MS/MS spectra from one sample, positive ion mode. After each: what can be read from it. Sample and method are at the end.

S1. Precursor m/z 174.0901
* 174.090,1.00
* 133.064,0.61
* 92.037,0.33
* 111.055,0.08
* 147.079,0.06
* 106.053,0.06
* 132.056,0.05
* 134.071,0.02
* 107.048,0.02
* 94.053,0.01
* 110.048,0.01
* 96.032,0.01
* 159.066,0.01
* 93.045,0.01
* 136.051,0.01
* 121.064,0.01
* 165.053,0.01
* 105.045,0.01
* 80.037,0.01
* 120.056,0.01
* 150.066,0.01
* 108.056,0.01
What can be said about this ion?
Neutral losses: HCN to 147.079. Small ions: 132.056 C7H6N3+. RT = 12.9 min

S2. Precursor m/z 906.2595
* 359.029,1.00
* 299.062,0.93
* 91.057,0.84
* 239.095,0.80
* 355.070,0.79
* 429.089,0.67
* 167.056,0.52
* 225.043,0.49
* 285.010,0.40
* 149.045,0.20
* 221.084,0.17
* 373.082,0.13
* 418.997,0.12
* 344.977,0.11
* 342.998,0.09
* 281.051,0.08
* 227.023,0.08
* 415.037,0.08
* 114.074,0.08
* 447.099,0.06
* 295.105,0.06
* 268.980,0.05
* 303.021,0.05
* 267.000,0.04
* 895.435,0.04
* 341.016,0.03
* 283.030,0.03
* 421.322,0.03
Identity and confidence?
Reads as siloxane background ion. RT = 12.9 min

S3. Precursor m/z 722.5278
* 705.501,1.00 (C45H70O4P+)
* 327.078,0.54 (C18H16O4P+)
* 579.361,0.33 (C36H52O4P+)
* 453.219,0.31 (C27H34O4P+)
* 85.101,0.09 (C6H13+)
* 251.047,0.02
* 722.531,0.02 (C45H73NO4P+ (precursor))
* 584.616,0.01
* 432.654,0.01
* 250.811,0.01
* 220.055,0.01
Annotation?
Best ion formula, uncertain: C45H73NO4P+. RT = 12.9 min.
Possible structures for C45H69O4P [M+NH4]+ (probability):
tris(4-nonylphenyl) phosphate, CCCCCCCCCc1ccc(OP(=O)(Oc2ccc(CCCCCCCCC)cc2)Oc2ccc(CCCCCCCCC)cc2)cc1: 0.20
tris(2-nonylphenyl) phosphate, CCCCCCCCCc1ccccc1OP(=O)(Oc1ccccc1CCCCCCCCC)Oc1ccccc1CCCCCCCCC: 0.05
(3-nonylphenyl) bis(4-nonylphenyl) phosphate, CCCCCCCCCc1ccc(OP(=O)(Oc2ccc(CCCCCCCCC)cc2)Oc2cccc(CCCCCCCCC)c2)cc1: 0.03
CC(C)CCCCCCc1ccc(OP(=O)(Oc2ccc(CCCCCCC(C)C)cc2)Oc2ccc(CCCCCCC(C)C)cc2)cc1 (in silico): 0.03
not listed: 0.69

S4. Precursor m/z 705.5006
* 705.498,1.00 (C45H70O4P+ (precursor))
* 327.078,0.98 (C18H16O4P+)
* 579.360,0.54 (C36H52O4P+)
* 453.220,0.41 (C27H34O4P+)
* 85.101,0.21 (C6H13+)
* 100.112,0.02
* 356.762,0.02
* 613.262,0.02
* 209.181,0.02
Annotation?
Best ion formula, uncertain: C45H70O4P+. Class: Organic phosphoric acids and derivatives. RT = 13.0 min.
Possible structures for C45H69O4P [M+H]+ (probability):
tris(2-nonylphenyl) phosphate, CCCCCCCCCc1ccccc1OP(=O)(Oc1ccccc1CCCCCCCCC)Oc1ccccc1CCCCCCCCC: 0.09
tris[2-(7-methyloctyl)phenyl] phosphate, CC(C)CCCCCCc1ccccc1OP(=O)(Oc1ccccc1CCCCCCC(C)C)Oc1ccccc1CCCCCCC(C)C: 0.07
tris(4-nonylphenyl) phosphate, CCCCCCCCCc1ccc(OP(=O)(Oc2ccc(CCCCCCCCC)cc2)Oc2ccc(CCCCCCCCC)cc2)cc1: 0.07
CCCCCCC(C)(C)c1ccc(OP(=O)(Oc2ccc(C(C)(C)CCCCCC)cc2)Oc2ccc(C(C)(C)CCCCCC)cc2)cc1 (in silico): 0.04
not listed: 0.73

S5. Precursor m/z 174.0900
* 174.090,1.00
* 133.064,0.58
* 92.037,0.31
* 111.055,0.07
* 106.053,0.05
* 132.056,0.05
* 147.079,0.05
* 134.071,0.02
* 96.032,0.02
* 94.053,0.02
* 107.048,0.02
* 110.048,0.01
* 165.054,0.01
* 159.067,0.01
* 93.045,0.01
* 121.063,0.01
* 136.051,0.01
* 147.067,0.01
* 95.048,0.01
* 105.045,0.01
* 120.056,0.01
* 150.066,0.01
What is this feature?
Small ions: 132.056 C7H6N3+. RT = 13.0 min

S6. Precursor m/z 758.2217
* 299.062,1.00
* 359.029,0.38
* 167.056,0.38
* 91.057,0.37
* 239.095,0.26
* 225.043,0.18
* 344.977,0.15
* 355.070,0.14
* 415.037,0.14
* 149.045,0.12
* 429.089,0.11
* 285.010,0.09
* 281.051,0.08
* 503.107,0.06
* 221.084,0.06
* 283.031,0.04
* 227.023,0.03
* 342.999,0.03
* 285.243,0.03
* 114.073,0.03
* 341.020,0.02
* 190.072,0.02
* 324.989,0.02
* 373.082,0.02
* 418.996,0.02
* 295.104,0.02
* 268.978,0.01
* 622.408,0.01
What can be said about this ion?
Reads as siloxane background ion. RT = 13.0 min

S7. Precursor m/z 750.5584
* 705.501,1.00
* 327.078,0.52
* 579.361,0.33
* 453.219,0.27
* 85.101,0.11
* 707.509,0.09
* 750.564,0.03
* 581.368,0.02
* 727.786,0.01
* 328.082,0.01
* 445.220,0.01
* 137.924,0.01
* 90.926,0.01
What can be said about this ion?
Tentative formulas, best first: C47H77NO4P+ (score 0.17, explains 76%). Neutral losses: C2H7N to 705.501. Small ions: 85.101 C6H13+. RT = 13.0 min

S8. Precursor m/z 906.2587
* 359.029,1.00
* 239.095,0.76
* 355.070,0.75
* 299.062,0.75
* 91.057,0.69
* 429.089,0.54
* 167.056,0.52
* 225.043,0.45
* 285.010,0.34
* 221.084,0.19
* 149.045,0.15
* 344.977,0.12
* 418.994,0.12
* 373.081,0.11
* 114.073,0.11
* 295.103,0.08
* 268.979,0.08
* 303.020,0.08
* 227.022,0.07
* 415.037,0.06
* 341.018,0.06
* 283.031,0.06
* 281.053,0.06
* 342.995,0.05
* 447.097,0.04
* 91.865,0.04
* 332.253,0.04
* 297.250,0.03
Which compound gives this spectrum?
Reads as siloxane background ion. RT = 13.0 min

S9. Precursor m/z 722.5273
* 705.501,1.00 (C45H70O4P+)
* 327.078,0.47 (C18H16O4P+)
* 579.360,0.39 (C36H52O4P+)
* 453.219,0.31 (C27H34O4P+)
* 85.101,0.10 (C6H13+)
* 302.301,0.02
* 303.998,0.02
* 176.812,0.01
Best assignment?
Best ion formula, uncertain: C45H73NO4P+. RT = 13.1 min.
Possible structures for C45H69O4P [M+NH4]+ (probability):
tris(4-nonylphenyl) phosphate, CCCCCCCCCc1ccc(OP(=O)(Oc2ccc(CCCCCCCCC)cc2)Oc2ccc(CCCCCCCCC)cc2)cc1: 0.20
tris(2-nonylphenyl) phosphate, CCCCCCCCCc1ccccc1OP(=O)(Oc1ccccc1CCCCCCCCC)Oc1ccccc1CCCCCCCCC: 0.05
(3-nonylphenyl) bis(4-nonylphenyl) phosphate, CCCCCCCCCc1ccc(OP(=O)(Oc2ccc(CCCCCCCCC)cc2)Oc2cccc(CCCCCCCCC)c2)cc1: 0.03
CC(C)CCCCCCc1ccc(OP(=O)(Oc2ccc(CCCCCCC(C)C)cc2)Oc2ccc(CCCCCCC(C)C)cc2)cc1 (in silico): 0.03
not listed: 0.69

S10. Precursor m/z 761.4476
* 535.433,1.00 (C31H60NaO5+)
* 226.952,0.30
* 216.923,0.24
* 325.235,0.17 (C17H34NaO4+)
* 158.964,0.17
* 90.977,0.16
* 761.456,0.12 (C37H70NaO12S+ (precursor))
* 551.249,0.11 (C23H44NaO11S+)
* 80.948,0.10
* 227.954,0.05
* 352.898,0.04
* 420.886,0.04
* 195.003,0.03
* 249.004,0.03
* 362.927,0.02
* 285.243,0.02
* 307.223,0.02
* 217.927,0.02
* 230.994,0.02
* 159.968,0.02
* 226.973,0.02
* 341.052,0.02
* 577.442,0.02
* 167.980,0.01
* 124.938,0.01
* 301.059,0.01
* 533.237,0.01
* 95.086,0.01
What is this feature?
Tentatively the lipid SQDG 28:0 (C37H70O12S, [M+Na]+). A better scan would help confirm this. RT = 13.1 min

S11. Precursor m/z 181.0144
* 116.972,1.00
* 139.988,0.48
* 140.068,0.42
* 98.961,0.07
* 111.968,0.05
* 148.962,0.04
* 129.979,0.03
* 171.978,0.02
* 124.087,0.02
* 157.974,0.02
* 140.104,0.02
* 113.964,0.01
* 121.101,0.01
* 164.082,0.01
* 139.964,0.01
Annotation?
Reads as inorganic or metal-containing ion. RT = 13.1 min

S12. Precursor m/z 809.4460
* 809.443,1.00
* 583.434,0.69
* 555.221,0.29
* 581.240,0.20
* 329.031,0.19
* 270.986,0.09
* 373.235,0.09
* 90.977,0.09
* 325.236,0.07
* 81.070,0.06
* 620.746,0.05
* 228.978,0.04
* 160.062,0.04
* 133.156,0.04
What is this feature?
Small ions: 160.062 C7H6N5+, 81.070 C6H9+. RT = 13.1 min

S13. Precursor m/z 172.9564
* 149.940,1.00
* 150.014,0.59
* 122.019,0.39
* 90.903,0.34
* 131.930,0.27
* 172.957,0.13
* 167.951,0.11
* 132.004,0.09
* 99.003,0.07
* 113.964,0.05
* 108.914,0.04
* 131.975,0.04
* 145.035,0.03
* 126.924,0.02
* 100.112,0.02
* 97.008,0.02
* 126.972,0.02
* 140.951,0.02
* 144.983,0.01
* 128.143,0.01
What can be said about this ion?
Reads as iron adduct ion (FeC4H6N2Cl+). RT = 13.2 min

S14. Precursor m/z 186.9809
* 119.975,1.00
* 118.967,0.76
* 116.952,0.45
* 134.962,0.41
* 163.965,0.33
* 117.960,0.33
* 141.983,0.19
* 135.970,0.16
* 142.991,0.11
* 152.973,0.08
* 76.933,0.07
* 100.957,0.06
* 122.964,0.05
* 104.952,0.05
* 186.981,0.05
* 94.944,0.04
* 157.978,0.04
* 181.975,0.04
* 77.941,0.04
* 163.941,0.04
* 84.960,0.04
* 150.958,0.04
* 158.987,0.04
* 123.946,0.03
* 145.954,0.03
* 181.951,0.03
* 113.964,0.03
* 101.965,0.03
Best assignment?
Reads as inorganic or metal-containing ion. RT = 13.2 min

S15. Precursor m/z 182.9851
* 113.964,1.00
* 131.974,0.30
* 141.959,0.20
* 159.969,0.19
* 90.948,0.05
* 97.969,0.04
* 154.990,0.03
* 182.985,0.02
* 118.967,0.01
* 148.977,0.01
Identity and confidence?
Reads as inorganic or metal-containing ion. RT = 13.2 min

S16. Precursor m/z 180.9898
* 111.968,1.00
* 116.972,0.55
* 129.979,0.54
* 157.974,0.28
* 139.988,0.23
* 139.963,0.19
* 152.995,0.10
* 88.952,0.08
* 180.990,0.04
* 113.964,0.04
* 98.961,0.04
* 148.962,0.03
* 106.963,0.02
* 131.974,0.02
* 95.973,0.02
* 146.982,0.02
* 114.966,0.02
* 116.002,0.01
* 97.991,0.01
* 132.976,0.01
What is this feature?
Reads as inorganic or metal-containing ion. RT = 13.2 min

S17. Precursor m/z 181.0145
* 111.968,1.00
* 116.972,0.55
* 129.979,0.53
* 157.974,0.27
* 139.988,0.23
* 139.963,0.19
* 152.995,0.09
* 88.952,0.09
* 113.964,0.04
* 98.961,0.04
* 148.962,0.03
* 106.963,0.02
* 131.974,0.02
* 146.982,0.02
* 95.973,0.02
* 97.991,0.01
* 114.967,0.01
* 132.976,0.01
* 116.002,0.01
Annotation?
Reads as inorganic or metal-containing ion. RT = 13.2 min

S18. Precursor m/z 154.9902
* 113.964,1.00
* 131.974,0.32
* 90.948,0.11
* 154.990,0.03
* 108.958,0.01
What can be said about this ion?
Reads as inorganic or metal-containing ion. RT = 13.2 min

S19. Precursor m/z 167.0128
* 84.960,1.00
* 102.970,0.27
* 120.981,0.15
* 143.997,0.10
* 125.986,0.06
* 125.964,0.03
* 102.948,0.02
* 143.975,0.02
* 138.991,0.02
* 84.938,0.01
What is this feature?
Reads as inorganic or metal-containing ion. RT = 13.2 min

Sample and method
MS platform: Q Exactive
Run details: run type: blank
Dataset: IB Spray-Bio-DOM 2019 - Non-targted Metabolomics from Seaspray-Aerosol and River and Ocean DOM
